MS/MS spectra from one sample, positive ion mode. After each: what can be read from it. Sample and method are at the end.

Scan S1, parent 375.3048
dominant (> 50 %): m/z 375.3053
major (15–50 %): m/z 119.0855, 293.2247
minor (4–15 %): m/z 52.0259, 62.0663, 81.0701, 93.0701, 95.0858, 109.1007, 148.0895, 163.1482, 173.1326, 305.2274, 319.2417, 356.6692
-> The ion is C28H39+. This scan alone may not settle the call. It comes off at 367 s.
Peak formulas, by exact mass: m/z 375.3053 C28H39+ (precursor); m/z 319.2417 C24H31+ (loss of C4H8); m/z 305.2274 C23H29+ (loss of C5H10); m/z 173.1326 C13H17+; m/z 163.1482 C12H19+; m/z 119.0855 C9H11+; m/z 109.1007 C8H13+; m/z 95.0858 C7H11+; m/z 93.0701 C7H9+; m/z 81.0701 C6H9+

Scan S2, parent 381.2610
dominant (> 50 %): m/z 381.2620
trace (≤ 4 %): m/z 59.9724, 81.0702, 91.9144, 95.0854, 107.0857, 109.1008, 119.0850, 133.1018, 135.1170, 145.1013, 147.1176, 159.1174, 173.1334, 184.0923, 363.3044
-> Ion formula probably C20H38NaO5+. This scan alone may not settle the call. It comes off at 348 s.
Peak formulas, by exact mass: m/z 381.2620 C20H38NaO5+ (precursor); m/z 173.1334 C13H17+; m/z 159.1174 C12H15+; m/z 147.1176 C11H15+; m/z 145.1013 C11H13+; m/z 135.1170 C10H15+; m/z 133.1018 C10H13+; m/z 119.0850 C9H11+; m/z 109.1008 C8H13+; m/z 107.0857 C8H11+; m/z 95.0854 C7H11+; m/z 81.0702 C6H9+

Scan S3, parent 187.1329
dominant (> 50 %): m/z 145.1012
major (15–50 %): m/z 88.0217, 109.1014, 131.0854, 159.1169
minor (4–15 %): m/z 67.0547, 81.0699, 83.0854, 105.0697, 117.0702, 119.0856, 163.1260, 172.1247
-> Ion formula probably C10H19O3+. It comes off at 396 s.

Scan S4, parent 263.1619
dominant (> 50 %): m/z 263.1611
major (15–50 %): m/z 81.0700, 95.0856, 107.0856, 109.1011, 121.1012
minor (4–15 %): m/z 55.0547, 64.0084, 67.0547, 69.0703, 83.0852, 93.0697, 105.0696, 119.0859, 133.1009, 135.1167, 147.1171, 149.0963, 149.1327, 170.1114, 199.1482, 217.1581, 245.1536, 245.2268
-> Ion formula probably C14H24NaO3+. This scan alone may not settle the call. It comes off at 306 s.
Peak formulas, by exact mass: m/z 263.1611 C14H24NaO3+ (precursor); m/z 149.1327 C11H17+; m/z 149.0963 C10H13O+; m/z 147.1171 C11H15+; m/z 135.1167 C10H15+; m/z 133.1009 C10H13+; m/z 121.1012 C9H13+; m/z 119.0859 C9H11+; m/z 109.1011 C8H13+; m/z 107.0856 C8H11+; m/z 105.0696 C8H9+; m/z 95.0856 C7H11+; m/z 93.0697 C7H9+; m/z 83.0852 C6H11+; m/z 81.0700 C6H9+; m/z 69.0703 C5H9+; m/z 67.0547 C5H7+; m/z 55.0547 C4H7+

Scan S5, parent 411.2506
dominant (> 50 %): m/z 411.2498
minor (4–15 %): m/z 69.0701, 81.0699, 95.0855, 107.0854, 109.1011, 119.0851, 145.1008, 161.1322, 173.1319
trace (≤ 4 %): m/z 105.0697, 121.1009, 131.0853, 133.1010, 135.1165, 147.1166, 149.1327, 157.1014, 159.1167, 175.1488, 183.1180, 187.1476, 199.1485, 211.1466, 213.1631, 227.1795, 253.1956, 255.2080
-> Ion C24H36NaO4+, likely [M+Na]+ of C24H36O4; structure open. It comes off at 323 s.
Peak formulas, by exact mass: m/z 411.2498 C24H36NaO4+ (precursor); m/z 253.1956 C19H25+; m/z 227.1795 C17H23+; m/z 213.1631 C16H21+; m/z 199.1485 C15H19+; m/z 187.1476 C14H19+; m/z 175.1488 C13H19+; m/z 173.1319 C13H17+; m/z 161.1322 C12H17+; m/z 159.1167 C12H15+; m/z 157.1014 C12H13+; m/z 149.1327 C11H17+; m/z 147.1166 C11H15+; m/z 145.1008 C11H13+; m/z 135.1165 C10H15+; m/z 133.1010 C10H13+; m/z 131.0853 C10H11+; m/z 121.1009 C9H13+; m/z 119.0851 C9H11+; m/z 109.1011 C8H13+; m/z 107.0854 C8H11+; m/z 105.0697 C8H9+; m/z 95.0855 C7H11+; m/z 81.0699 C6H9+; m/z 69.0701 C5H9+

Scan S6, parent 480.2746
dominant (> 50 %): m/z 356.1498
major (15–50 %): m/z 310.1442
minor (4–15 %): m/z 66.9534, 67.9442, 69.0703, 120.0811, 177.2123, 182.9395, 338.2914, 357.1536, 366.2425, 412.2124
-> Losses from the precursor: C5H8 to 412.2124. Formula candidates: C29H38NO5+ (66% of fragment height). If C29H38NO5+: fragment formulas: 412.2124 C24H30NO5+, 366.2425 C24H32NO2+, 356.1498 C20H22NO5+, 310.1442 C19H20NO3+, 120.0811 C8H10N+, 69.0703 C5H9+. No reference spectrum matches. It comes off at 392 s.

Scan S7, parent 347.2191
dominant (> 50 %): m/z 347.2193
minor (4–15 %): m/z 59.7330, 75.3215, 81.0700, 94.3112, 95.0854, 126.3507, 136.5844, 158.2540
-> The ion is C19H32NaO4+. This ion alone may not settle the call. It comes off at 379 s.

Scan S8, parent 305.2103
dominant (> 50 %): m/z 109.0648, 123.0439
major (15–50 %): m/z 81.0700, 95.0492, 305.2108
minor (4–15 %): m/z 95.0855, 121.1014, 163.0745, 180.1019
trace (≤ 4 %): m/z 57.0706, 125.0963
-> Ion formula probably C19H29O3+. It comes off at 395 s.
Peak formulas, by exact mass: m/z 305.2108 C19H29O3+ (precursor); m/z 163.0745 C10H11O2+; m/z 123.0439 C7H7O2+; m/z 121.1014 C9H13+; m/z 109.0648 C7H9O+; m/z 95.0855 C7H11+; m/z 95.0492 C6H7O+; m/z 81.0700 C6H9+

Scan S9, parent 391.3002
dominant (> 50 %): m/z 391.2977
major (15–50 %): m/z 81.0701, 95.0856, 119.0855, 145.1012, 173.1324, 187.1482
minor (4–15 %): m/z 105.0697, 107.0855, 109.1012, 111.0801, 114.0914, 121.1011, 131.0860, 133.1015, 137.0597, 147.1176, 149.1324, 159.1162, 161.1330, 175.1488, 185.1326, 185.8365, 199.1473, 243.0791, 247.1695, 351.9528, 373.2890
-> Ion formula probably C28H39O+. This scan alone may not settle the call. It comes off at 347 s.
Peak formulas, by exact mass: m/z 391.2977 C28H39O+ (precursor); m/z 373.2890 C28H37+ (loss of H2O); m/z 199.1473 C15H19+; m/z 187.1482 C14H19+; m/z 185.1326 C14H17+; m/z 175.1488 C13H19+; m/z 173.1324 C13H17+; m/z 161.1330 C12H17+; m/z 159.1162 C12H15+; m/z 149.1324 C11H17+; m/z 147.1176 C11H15+; m/z 145.1012 C11H13+; m/z 133.1015 C10H13+; m/z 131.0860 C10H11+; m/z 121.1011 C9H13+; m/z 119.0855 C9H11+; m/z 111.0801 C7H11O+; m/z 109.1012 C8H13+; m/z 107.0855 C8H11+; m/z 105.0697 C8H9+; m/z 95.0856 C7H11+; m/z 81.0701 C6H9+

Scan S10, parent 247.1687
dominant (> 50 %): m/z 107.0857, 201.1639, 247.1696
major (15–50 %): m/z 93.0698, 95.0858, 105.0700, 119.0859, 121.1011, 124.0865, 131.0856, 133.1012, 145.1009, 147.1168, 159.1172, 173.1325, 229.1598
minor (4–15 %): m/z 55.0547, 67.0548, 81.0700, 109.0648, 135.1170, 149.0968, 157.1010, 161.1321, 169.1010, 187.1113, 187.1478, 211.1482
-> The ion is C16H23O2+. This scan alone may not settle the call. It comes off at 323 s.
Peak formulas, by exact mass: m/z 247.1696 C16H23O2+ (precursor); m/z 229.1598 C16H21O+ (loss of H2O); m/z 211.1482 C16H19+ (loss of 2 H2O); m/z 201.1639 C15H21+ (loss of CH2O2); m/z 187.1478 C14H19+ (loss of C2H4O2); m/z 187.1113 C13H15O+ (loss of C3H8O); m/z 173.1325 C13H17+ (loss of C3H6O2); m/z 169.1010 C13H13+ (loss of C3H10O2); m/z 161.1321 C12H17+ (loss of C4H6O2); m/z 159.1172 C12H15+ (loss of C4H8O2); m/z 157.1010 C12H13+ (loss of C4H10O2); m/z 149.0968 C10H13O+ (loss of C6H10O); m/z 147.1168 C11H15+; m/z 145.1009 C11H13+; m/z 135.1170 C10H15+; m/z 133.1012 C10H13+; m/z 131.0856 C10H11+; m/z 121.1011 C9H13+; m/z 119.0859 C9H11+; m/z 109.0648 C7H9O+; m/z 107.0857 C8H11+; m/z 105.0700 C8H9+; m/z 95.0858 C7H11+; m/z 93.0698 C7H9+; m/z 81.0700 C6H9+; m/z 67.0548 C5H7+; m/z 55.0547 C4H7+

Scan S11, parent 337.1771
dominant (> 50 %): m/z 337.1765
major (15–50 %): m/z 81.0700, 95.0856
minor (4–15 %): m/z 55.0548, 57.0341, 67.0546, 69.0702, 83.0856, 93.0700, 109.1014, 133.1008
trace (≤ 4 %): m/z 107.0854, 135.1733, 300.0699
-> Ion formula probably C20H26NaO3+. This scan alone may not settle the call. It comes off at 364 s.
Peak formulas, by exact mass: m/z 337.1765 C20H26NaO3+ (precursor); m/z 133.1008 C10H13+; m/z 109.1014 C8H13+; m/z 107.0854 C8H11+; m/z 95.0856 C7H11+; m/z 93.0700 C7H9+; m/z 83.0856 C6H11+; m/z 81.0700 C6H9+; m/z 69.0702 C5H9+; m/z 67.0546 C5H7+; m/z 57.0341 C3H5O+; m/z 55.0548 C4H7+

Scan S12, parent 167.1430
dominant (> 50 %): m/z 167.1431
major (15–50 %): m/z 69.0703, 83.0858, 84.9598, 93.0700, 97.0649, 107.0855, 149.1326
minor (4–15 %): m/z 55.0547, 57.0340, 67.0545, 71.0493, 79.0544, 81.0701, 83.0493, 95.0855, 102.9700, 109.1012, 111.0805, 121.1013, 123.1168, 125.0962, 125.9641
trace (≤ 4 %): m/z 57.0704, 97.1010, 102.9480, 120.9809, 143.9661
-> The ion is C11H19O+. It comes off at 318 s.
Peak formulas, by exact mass: m/z 167.1431 C11H19O+ (precursor); m/z 149.1326 C11H17+ (loss of H2O); m/z 125.0962 C8H13O+ (loss of C3H6); m/z 123.1168 C9H15+ (loss of C2H4O); m/z 121.1013 C9H13+ (loss of C2H6O); m/z 111.0805 C7H11O+ (loss of C4H8); m/z 109.1012 C8H13+ (loss of C3H6O); m/z 107.0855 C8H11+ (loss of C3H8O); m/z 97.1010 C7H13+ (loss of C4H6O); m/z 97.0649 C6H9O+ (loss of C5H10); m/z 95.0855 C7H11+ (loss of C4H8O); m/z 93.0700 C7H9+ (loss of C4H10O); m/z 83.0858 C6H11+ (loss of C5H8O); m/z 83.0493 C5H7O+ (loss of C6H12); m/z 81.0701 C6H9+ (loss of C5H10O); m/z 79.0544 C6H7+ (loss of C5H12O); m/z 71.0493 C4H7O+ (loss of C7H12); m/z 69.0703 C5H9+ (loss of C6H10O); m/z 67.0545 C5H7+; m/z 57.0704 C4H9+; m/z 57.0340 C3H5O+; m/z 55.0547 C4H7+

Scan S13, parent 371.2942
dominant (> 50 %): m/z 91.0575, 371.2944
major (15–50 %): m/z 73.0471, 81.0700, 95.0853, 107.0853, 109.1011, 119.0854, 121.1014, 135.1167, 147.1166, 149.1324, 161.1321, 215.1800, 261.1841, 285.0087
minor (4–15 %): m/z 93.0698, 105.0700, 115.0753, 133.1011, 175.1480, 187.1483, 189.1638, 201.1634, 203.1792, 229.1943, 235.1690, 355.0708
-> The ion is C25H39O2+. It comes off at 407 s.
Peak formulas, by exact mass: m/z 371.2944 C25H39O2+ (precursor); m/z 261.1841 C17H25O2+; m/z 235.1690 C15H23O2+; m/z 229.1943 C17H25+; m/z 215.1800 C16H23+; m/z 203.1792 C15H23+; m/z 201.1634 C15H21+; m/z 189.1638 C14H21+; m/z 187.1483 C14H19+; m/z 175.1480 C13H19+; m/z 161.1321 C12H17+; m/z 149.1324 C11H17+; m/z 147.1166 C11H15+; m/z 135.1167 C10H15+; m/z 133.1011 C10H13+; m/z 121.1014 C9H13+; m/z 119.0854 C9H11+; m/z 115.0753 C6H11O2+; m/z 109.1011 C8H13+; m/z 107.0853 C8H11+; m/z 105.0700 C8H9+; m/z 95.0853 C7H11+; m/z 93.0698 C7H9+; m/z 81.0700 C6H9+

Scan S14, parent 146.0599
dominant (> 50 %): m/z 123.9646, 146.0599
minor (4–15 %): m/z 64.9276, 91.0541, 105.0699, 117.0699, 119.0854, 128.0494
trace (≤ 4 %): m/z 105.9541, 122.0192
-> The ion is C9H8NO+. It comes off at 398 s.

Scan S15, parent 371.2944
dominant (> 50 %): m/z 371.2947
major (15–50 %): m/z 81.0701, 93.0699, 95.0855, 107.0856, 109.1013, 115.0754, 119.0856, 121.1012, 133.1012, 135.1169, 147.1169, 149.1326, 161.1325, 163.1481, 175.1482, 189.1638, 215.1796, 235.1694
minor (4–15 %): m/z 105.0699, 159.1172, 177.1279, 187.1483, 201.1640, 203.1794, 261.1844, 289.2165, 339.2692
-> Likely Methyl Deoxycholate, COC(=O)CCC(C)C1CCC2C3CCC4CC(O)CCC4(C)C3CC(O)C12C or a close isomer (C25H42O4, [M+H-2H2O]+). It comes off at 362 s.
Structure candidates, most likely first: Methyl Deoxycholate, COC(=O)CCC(C)C1CCC2C3CCC4CC(O)CCC4(C)C3CC(O)C12C as [M+H-2H2O]+ (0.24); COC(=O)CCC(C)C1CCC2C3C(O)CC4CC(O)CCC4(C)C3CCC12C as [M+H-2H2O]+ (0.06); COC(=O)CCC(C)C1CCC2C3CCC4C=CCCC4(C)C3CC(O)C12C as [M+H-H2O]+ (0.05); COC(=O)CCC(C)C1CCC2C3CCC4CC(O)CCC4(C)C3C(O)CC12C as [M+H-2H2O]+ (0.05); CC(CCC(=O)O)C1(C)CCC2C3C(O)CC4CC(O)CCC4(C)C3CCC21C as [M+H-2H2O]+ (0.03); none of these (0.57)
Peak formulas, by exact mass: m/z 371.2947 C25H39O2+ (precursor); m/z 339.2692 C24H35O+ (loss of CH4O); m/z 289.2165 C19H29O2+ (loss of C6H10); m/z 261.1844 C17H25O2+; m/z 235.1694 C15H23O2+; m/z 215.1796 C16H23+; m/z 203.1794 C15H23+; m/z 201.1640 C15H21+; m/z 189.1638 C14H21+; m/z 187.1483 C14H19+; m/z 177.1279 C12H17O+; m/z 175.1482 C13H19+; m/z 163.1481 C12H19+; m/z 161.1325 C12H17+; m/z 159.1172 C12H15+; m/z 149.1326 C11H17+; m/z 147.1169 C11H15+; m/z 135.1169 C10H15+; m/z 133.1012 C10H13+; m/z 121.1012 C9H13+; m/z 119.0856 C9H11+; m/z 115.0754 C6H11O2+; m/z 109.1013 C8H13+; m/z 107.0856 C8H11+; m/z 105.0699 C8H9+; m/z 95.0855 C7H11+; m/z 93.0699 C7H9+; m/z 81.0701 C6H9+

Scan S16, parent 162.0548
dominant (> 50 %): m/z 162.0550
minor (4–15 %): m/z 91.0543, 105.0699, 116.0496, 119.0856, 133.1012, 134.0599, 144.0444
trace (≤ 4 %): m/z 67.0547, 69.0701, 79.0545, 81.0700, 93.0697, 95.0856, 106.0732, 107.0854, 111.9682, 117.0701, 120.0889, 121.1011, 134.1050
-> Ion C9H8NO2+, likely [M+H]+ of C9H7NO2; structure open. It comes off at 312 s.

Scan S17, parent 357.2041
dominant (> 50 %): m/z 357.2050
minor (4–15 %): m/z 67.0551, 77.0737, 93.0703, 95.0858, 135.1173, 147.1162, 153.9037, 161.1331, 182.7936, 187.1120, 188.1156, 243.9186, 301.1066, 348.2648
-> Ion formula probably C20H30NaO4+. This scan alone may not settle the call. It comes off at 363 s.
Peak formulas, by exact mass: m/z 357.2050 C20H30NaO4+ (precursor); m/z 187.1120 C13H15O+; m/z 161.1331 C12H17+; m/z 147.1162 C11H15+; m/z 135.1173 C10H15+; m/z 95.0858 C7H11+; m/z 93.0703 C7H9+; m/z 67.0551 C5H7+

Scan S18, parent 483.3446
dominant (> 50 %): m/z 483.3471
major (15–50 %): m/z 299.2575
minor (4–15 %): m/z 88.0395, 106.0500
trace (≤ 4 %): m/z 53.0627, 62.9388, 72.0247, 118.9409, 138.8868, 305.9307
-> By mass alone: 106.0500 C3H8NO3+, 88.0395 C3H6NO2+. No confident formula. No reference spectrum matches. It comes off at 347 s.

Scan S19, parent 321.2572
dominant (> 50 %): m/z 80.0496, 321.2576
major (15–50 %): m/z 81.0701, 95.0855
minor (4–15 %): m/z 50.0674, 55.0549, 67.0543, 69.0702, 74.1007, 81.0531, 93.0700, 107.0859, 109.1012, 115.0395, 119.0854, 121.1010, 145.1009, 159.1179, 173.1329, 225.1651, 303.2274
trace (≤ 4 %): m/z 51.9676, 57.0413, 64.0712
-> Ion formula probably C24H33+. This scan alone may not settle the call. It comes off at 308 s.

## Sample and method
Sample origin: Mus musculus
Instrument: Q Exactive
Strain: C57BL/6N
Material: feces
Setting: normal light:dark cycle
Method: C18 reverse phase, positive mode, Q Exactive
Time: day 62
Latitude and longitude as deposited: 40.10 N, 107.25 W
Social defeat: SD
Treatment: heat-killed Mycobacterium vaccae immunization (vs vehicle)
Dataset: ONR Primary - Stool
Keywords: GNPS, stool, sleep, metabolomics
